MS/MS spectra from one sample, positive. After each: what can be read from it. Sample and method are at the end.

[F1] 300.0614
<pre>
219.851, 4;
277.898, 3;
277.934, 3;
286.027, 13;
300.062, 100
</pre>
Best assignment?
Reads as inorganic or metal-containing ion. (p = 0.65). Retention time: 0.4 min.

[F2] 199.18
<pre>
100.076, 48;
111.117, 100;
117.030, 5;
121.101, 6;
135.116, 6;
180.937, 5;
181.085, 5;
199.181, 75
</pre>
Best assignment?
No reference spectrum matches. No formula scored well. Fragments with one fitting formula: 111.117 C8H15+, 100.076 C5H10NO+. Retention time: 0.5 min.

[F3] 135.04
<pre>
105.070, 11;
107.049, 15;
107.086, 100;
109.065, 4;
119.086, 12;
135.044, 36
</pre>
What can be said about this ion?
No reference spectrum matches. No formula scored well. Retention time: 0.5 min.

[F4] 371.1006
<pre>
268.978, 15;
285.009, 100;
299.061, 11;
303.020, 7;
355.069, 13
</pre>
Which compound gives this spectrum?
Reads as siloxane background ion. (p = 0.95). Retention time: 0.5 min.

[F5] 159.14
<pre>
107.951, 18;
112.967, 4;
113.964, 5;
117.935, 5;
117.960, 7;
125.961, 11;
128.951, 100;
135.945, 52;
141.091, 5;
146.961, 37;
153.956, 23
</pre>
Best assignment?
Reads as inorganic or metal-containing ion. (p = 0.80). Retention time: 0.5 min.

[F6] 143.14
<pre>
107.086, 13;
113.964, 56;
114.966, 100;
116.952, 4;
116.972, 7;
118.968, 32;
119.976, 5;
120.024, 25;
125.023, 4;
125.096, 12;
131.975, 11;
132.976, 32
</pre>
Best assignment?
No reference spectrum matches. No formula scored well. Retention time: 0.5 min.

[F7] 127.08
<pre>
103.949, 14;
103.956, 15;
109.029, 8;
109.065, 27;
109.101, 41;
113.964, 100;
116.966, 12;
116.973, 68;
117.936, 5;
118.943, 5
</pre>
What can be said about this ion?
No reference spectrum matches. No formula scored well. Retention time: 0.5 min.

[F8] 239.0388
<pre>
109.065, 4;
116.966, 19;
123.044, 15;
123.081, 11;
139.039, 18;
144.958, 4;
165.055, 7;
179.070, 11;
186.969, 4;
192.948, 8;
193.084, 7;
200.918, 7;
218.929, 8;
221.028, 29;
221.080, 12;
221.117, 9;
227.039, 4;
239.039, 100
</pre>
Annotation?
Probably not a sample metabolite as such: calcium adduct ion, CaC10H14NOCl+. (p = 0.62). Retention time: 0.6 min.

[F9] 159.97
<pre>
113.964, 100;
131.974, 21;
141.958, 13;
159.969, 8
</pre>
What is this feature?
Reads as inorganic or metal-containing ion. (p = 0.80). Retention time: 0.6 min.

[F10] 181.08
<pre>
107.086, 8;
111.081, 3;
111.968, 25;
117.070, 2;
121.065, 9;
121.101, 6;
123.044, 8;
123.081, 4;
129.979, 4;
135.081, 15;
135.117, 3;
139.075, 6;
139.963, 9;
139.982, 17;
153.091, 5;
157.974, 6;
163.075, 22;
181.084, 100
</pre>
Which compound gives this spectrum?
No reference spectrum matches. No formula scored well. Fragments with one fitting formula: 117.070 C9H9+, 107.086 C8H11+. Retention time: 0.6 min.

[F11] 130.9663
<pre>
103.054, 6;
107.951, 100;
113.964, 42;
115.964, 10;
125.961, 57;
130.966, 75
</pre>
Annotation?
Reads as inorganic or metal-containing ion. (p = 0.80). Retention time: 0.6 min.

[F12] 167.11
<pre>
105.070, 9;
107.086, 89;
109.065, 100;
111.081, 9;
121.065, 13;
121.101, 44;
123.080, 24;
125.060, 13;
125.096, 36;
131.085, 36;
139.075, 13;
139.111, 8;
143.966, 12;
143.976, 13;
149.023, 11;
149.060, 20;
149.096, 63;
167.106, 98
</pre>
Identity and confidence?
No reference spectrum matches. No formula scored well. Retention time: 0.6 min.

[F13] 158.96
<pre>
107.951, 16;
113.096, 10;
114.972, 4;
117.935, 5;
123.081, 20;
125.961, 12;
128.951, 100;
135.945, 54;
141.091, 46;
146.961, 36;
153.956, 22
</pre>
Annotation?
Reads as inorganic or metal-containing ion. (p = 0.80). Retention time: 0.6 min.

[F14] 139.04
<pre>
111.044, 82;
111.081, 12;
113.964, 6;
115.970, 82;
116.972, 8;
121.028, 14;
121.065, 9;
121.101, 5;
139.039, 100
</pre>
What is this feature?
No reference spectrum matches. No formula scored well. Fragments with one fitting formula: 111.044 C6H7O2+. Retention time: 0.6 min.

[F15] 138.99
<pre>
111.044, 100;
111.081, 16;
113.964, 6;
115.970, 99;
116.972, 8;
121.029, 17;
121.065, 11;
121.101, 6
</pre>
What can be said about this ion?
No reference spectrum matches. No formula scored well. Retention time: 0.6 min.

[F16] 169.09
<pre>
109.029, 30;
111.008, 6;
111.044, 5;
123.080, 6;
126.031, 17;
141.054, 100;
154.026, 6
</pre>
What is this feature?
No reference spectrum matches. No formula scored well. Retention time: 0.6 min.

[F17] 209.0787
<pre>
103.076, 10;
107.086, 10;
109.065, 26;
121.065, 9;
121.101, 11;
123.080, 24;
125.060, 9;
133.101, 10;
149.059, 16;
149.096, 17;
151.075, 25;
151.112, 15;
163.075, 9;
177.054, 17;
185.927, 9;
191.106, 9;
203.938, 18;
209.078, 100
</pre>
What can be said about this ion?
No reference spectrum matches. No formula scored well. Fragments with one fitting formula: 133.101 C10H13+, 123.080 C8H11O+, 109.065 C7H9O+, 107.086 C8H11+, 103.076 C5H11O2+. Retention time: 0.6 min.

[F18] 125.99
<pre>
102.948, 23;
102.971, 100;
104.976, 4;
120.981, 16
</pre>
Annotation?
Reads as inorganic or metal-containing ion. (p = 0.80). Retention time: 0.6 min.

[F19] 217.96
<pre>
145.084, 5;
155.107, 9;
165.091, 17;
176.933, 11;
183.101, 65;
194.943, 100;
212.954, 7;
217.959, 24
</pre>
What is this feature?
Reads as inorganic or metal-containing ion. A better scan would help confirm this. (p = 0.77). Retention time: 0.6 min.

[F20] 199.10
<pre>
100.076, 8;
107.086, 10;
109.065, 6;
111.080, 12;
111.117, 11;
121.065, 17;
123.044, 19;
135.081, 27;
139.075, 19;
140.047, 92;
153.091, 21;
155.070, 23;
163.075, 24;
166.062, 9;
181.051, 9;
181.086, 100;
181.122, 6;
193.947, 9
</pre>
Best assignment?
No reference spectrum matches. No formula scored well. Fragments with one fitting formula: 111.117 C8H15+, 107.086 C8H11+. Retention time: 0.6 min.

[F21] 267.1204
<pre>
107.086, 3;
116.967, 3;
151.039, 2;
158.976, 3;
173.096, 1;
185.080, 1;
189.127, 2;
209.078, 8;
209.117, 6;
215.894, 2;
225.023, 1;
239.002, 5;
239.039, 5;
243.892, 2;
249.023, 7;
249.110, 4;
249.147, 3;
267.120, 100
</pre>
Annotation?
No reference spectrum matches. No formula scored well. Fragments with one fitting formula: 107.086 C8H11+. Retention time: 0.6 min.

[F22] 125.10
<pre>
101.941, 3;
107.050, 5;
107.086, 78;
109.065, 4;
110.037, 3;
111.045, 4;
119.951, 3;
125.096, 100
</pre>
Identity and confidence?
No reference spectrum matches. No formula scored well. Retention time: 0.6 min.

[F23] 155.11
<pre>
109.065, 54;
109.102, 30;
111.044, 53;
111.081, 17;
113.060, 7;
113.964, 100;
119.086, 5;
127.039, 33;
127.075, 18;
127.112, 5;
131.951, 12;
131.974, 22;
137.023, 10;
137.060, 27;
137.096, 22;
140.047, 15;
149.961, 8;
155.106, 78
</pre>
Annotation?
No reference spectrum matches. No formula scored well. Retention time: 0.6 min.

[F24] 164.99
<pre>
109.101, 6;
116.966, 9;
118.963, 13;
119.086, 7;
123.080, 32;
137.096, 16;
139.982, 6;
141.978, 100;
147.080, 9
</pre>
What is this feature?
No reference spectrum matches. No formula scored well. Retention time: 0.7 min.

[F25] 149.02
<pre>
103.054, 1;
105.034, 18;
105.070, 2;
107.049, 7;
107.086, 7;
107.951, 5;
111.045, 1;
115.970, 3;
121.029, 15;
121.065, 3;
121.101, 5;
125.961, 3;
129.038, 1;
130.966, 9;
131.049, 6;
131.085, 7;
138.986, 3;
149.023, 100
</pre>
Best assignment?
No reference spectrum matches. No formula scored well. Retention time: 0.7 min.

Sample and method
Organisms in the study include: Homo sapiens, Felis catus
Mass spectrometer: qExactive
Study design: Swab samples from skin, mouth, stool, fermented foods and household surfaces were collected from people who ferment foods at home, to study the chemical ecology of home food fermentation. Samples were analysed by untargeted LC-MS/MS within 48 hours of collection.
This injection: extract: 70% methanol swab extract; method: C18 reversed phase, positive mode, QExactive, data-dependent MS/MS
Dataset: Fermentation Festival Samples GNPS
